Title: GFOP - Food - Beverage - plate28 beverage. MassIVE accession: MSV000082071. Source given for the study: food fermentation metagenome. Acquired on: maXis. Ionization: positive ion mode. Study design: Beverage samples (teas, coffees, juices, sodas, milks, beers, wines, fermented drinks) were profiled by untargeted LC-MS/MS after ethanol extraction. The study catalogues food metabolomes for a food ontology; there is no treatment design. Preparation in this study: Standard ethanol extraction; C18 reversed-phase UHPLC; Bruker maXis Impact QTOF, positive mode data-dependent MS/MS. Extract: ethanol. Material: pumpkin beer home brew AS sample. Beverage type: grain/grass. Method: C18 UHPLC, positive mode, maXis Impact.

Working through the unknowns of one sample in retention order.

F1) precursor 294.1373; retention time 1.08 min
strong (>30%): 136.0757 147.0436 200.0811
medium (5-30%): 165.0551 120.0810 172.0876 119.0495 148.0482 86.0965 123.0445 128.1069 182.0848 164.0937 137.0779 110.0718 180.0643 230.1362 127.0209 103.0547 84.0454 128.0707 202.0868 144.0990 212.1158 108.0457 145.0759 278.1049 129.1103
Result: Fragments with one fitting formula: 145.0759 C9H9N2+, 120.0810 C8H10N+, 103.0547 C8H7+, 86.0965 C5H12N+, 84.0454 C4H6NO+. Often a marker: 120.0810 (phenylalanine immonium); isomers are possible.

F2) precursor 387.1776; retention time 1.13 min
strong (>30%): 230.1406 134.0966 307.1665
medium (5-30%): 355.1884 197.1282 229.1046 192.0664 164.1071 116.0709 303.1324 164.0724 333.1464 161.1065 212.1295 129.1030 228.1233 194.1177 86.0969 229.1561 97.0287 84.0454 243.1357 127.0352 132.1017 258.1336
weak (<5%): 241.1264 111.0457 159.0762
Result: Fragments with one fitting formula: 134.0966 C9H12N+, 129.1030 C6H13N2O+, 116.0709 C5H10NO2+, 86.0969 C5H12N+, 84.0454 C4H6NO+. Ranked ion formulas (unconfirmed): C17H27N2O8+ (96% of fragment height).

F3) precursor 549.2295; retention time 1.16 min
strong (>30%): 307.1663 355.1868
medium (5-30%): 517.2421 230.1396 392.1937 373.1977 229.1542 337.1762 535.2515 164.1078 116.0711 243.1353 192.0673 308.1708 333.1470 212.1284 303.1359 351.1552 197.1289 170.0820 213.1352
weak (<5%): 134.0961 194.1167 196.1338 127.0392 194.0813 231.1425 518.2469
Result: Precursor loses C6H8O6 to 373.1977. Fragments with one fitting formula: 164.1078 C10H14NO+, 116.0711 C5H10NO2+.

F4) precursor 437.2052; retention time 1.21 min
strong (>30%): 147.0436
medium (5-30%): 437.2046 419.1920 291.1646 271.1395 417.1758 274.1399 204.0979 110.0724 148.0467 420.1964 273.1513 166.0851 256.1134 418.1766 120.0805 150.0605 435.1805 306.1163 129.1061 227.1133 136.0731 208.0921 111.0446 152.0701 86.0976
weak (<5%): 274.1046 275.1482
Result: Fragments with one fitting formula: 120.0805 C8H10N+, 111.0446 C6H7O2+, 86.0976 C5H12N+.

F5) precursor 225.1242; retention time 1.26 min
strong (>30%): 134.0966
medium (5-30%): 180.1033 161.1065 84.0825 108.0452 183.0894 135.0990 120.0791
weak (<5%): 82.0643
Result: Tentative composition C11H17N2O3+. Confidence 0.63.
Peaks:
- m/z 180.1033 C10H14NO2+ (loss of CH3NO)
- m/z 161.1065 C10H13N2+ (loss of CH2O2 + H2O)
- m/z 134.0966 C9H12N+ (loss of C2H5NO3)
- m/z 108.0452 C6H6NO+ (loss of C5H11NO2)
- m/z 82.0643 C5H8N+ (loss of C6H9NO3)

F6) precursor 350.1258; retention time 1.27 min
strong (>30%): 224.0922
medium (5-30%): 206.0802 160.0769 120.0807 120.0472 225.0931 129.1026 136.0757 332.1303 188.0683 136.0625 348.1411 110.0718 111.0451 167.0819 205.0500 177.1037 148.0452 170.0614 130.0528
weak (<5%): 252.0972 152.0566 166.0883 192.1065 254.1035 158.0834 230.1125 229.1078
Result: Fragments with one fitting formula: 120.0807 C8H10N+, 111.0451 C6H7O2+.

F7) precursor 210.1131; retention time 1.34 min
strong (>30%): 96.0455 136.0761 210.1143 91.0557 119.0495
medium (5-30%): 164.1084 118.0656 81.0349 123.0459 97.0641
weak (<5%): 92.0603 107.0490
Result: Likely Tyrosine ethyl ester, CCOC(=O)C(N)Cc1ccc(O)cc1 or a close isomer (C11H15NO3, [M+H]+). Confidence 0.86.
Peaks:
- m/z 210.1143 C11H16NO3+ precursor
- m/z 136.0761 C8H10NO+ (loss of C3H6O2)
- m/z 119.0495 C8H7O+ (loss of C3H9NO2)
- m/z 118.0656 C8H8N+ (loss of C3H8O3)
- m/z 107.0490 C7H7O+ (loss of C4H9NO2)
- m/z 97.0641 C6H9O+ (loss of C5H7NO2)
- m/z 96.0455 C5H6NO+ (loss of C6H10O2)

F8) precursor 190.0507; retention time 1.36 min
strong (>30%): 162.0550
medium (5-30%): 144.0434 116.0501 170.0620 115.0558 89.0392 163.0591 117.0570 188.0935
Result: Tentative composition C10H8NO3+. This scan alone may not settle the call. Confidence 0.54.
Peaks:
- m/z 162.0550 C9H8NO2+ (loss of CO)
- m/z 144.0434 C9H6NO+ (loss of CH2O2)
- m/z 116.0501 C8H6N+ (loss of C2H2O3)
- m/z 89.0392 C7H5+ (loss of C3H3NO3)
Candidates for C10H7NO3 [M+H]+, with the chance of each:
- Kynurenic acid, O=C(O)c1cc(=O)c2ccccc2[nH]1 36%
- none of these 64%

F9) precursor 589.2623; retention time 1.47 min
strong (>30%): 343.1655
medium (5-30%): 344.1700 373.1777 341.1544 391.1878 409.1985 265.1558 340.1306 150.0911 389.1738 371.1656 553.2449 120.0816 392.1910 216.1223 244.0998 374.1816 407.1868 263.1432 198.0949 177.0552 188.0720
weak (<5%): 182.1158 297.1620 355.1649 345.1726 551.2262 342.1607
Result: Tentative composition C26H41N2O13+.

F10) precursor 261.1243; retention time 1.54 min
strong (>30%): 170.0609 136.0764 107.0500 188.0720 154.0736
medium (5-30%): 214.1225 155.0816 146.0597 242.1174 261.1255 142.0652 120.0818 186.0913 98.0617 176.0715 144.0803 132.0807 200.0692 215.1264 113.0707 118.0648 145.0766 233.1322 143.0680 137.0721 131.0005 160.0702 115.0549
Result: Likely cyclo(tyrosyl-prolyl), O=C1NC(Cc2ccc(O)cc2)C(=O)N2CCCC12 or a close isomer (C14H16N2O3, [M+H]+). Likely class: Carboxylic acids and derivatives. Confidence 0.76.
Peaks:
- m/z 261.1255 C14H17N2O3+ precursor
- m/z 200.0692 C12H10NO2+ (loss of C2H7NO)
- m/z 188.0720 C11H10NO2+ (loss of C3H7NO)
- m/z 186.0913 C12H12NO+ (loss of C2H5NO2)
- m/z 176.0715 C10H10NO2+ (loss of C4H7NO)
- m/z 170.0609 C11H8NO+ (loss of C3H9NO2)
- m/z 155.0816 C7H11N2O2+ (loss of C7H6O)
- m/z 154.0736 C7H10N2O2+•
- m/z 146.0597 C9H8NO+ (loss of C5H9NO2)
- m/z 145.0766 C9H9N2+ (loss of C5H8O3)
- m/z 144.0803 C10H10N+ (loss of C4H7NO3)
- m/z 142.0652 C10H8N+ (loss of C4H9NO3)
- m/z 137.0721 C7H9N2O+ (loss of C7H8O2)
- m/z 136.0764 C8H10NO+ (loss of C6H7NO2)
- m/z 132.0807 C9H10N+ (loss of C5H7NO3)
- m/z 120.0818 C8H10N+ (loss of C6H7NO3)
- m/z 118.0648 C8H8N+ (loss of C6H9NO3)
- m/z 115.0549 C9H7+ (loss of C5H10N2O3)
- m/z 113.0707 C5H9N2O+ (loss of C9H8O2)
- m/z 107.0500 C7H7O+ (loss of C7H10N2O2)
Candidates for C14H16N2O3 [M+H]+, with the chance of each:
- cyclo(tyrosyl-prolyl), O=C1NC(Cc2ccc(O)cc2)C(=O)N2CCCC12 76%
- O=C1NC2CCCN(C2=O)C1Cc1ccc(O)cc1 4%
- none of these 20%

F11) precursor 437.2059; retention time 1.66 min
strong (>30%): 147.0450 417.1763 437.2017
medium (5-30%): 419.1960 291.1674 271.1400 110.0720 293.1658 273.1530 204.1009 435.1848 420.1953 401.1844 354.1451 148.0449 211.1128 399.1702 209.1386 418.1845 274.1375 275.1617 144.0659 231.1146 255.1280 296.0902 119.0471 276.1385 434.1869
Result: Precursor loses H2O to 419.1960. Fragments with one fitting formula: 144.0659 C6H10NO3+.

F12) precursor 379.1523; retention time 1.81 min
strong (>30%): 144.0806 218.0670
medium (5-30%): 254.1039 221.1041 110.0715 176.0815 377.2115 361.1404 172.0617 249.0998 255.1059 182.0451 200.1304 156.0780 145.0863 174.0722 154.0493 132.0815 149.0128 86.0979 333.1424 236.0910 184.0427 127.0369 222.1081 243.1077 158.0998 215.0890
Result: Precursor loses H2O to 361.1404. Fragments with one fitting formula: 144.0806 C10H10N+, 132.0815 C9H10N+.

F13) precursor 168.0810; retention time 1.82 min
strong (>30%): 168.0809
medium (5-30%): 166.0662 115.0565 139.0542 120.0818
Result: Composition C12H10N+; not identified further.

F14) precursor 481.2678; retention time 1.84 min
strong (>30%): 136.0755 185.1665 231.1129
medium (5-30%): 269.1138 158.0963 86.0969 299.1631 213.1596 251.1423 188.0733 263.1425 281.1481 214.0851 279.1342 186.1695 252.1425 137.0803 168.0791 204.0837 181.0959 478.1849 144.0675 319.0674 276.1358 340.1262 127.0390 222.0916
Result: Fragments with one fitting formula: 158.0963 C11H12N+, 86.0969 C5H12N+. Often a marker: 86.0969 (leucine or isoleucine immonium); isomers are possible.

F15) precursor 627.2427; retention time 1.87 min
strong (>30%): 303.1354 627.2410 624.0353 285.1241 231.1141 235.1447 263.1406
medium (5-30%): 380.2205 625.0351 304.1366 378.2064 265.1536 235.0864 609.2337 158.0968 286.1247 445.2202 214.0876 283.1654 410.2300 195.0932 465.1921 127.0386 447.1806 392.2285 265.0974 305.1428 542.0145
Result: Tentative composition C28H39N2O14+. Confidence 0.80.
Peaks:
- m/z 627.2410 C28H39N2O14+ precursor
- m/z 609.2337 C28H37N2O13+ (loss of H2O)
- m/z 392.2285 C18H34NO8+
- m/z 380.2205 C24H30NO3+
- m/z 378.2064 C24H28NO3+
- m/z 303.1354 C16H19N2O4+
- m/z 285.1241 C16H17N2O3+
- m/z 283.1654 C14H23N2O4+
- m/z 265.1536 C14H21N2O3+
- m/z 265.0974 C16H13N2O2+
- m/z 263.1406 C14H19N2O3+
- m/z 235.1447 C13H19N2O2+
- m/z 235.0864 C15H11N2O+
- m/z 231.1141 C13H15N2O2+
- m/z 214.0876 C13H12NO2+
- m/z 195.0932 C13H11N2+
- m/z 158.0968 C11H12N+
- m/z 127.0386 C6H7O3+

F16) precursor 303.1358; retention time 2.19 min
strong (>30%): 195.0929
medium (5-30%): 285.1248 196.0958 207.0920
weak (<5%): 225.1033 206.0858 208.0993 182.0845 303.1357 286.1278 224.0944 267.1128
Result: [M+H]+ of C16H18N2O4; best candidate, uncertain: Aspergillspin B, OCC(O)C(O)CC(O)c1nccc2c1[nH]c1ccccc12. Likely class: Harmala alkaloids. Confidence 0.63.
Peaks:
- m/z 303.1357 C16H19N2O4+ precursor
- m/z 285.1248 C16H17N2O3+ (loss of H2O)
- m/z 225.1033 C14H13N2O+ (loss of C2H6O3)
- m/z 207.0920 C14H11N2+ (loss of C2H8O4)
- m/z 195.0929 C13H11N2+ (loss of C3H8O4)
Candidates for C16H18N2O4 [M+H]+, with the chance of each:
- Aspergillspin B, OCC(O)C(O)CC(O)c1nccc2c1[nH]c1ccccc12 63%
- none of these 37%

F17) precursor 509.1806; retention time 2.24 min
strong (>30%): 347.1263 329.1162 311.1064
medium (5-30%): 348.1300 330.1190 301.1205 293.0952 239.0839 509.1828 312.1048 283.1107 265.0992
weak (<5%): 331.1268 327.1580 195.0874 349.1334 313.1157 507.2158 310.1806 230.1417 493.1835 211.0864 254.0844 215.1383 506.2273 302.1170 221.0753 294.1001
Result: Precursor loses C6H10O5 to 347.1263, C6H12O6 to 329.1162.

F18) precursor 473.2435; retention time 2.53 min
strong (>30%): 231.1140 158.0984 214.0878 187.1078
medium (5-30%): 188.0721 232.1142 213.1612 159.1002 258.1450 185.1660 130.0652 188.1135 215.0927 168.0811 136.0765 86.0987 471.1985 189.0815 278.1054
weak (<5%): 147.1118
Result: Fragments with one fitting formula: 136.0765 C8H10NO+, 130.0652 C9H8N+.

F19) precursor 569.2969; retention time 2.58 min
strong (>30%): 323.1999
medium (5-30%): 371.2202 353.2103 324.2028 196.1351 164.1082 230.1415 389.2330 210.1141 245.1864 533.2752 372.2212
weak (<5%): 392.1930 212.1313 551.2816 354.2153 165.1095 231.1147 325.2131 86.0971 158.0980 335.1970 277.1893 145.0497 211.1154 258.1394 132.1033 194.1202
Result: Precursor loses C6H12O6 to 389.2330. Fragments with one fitting formula: 164.1082 C10H14NO+.
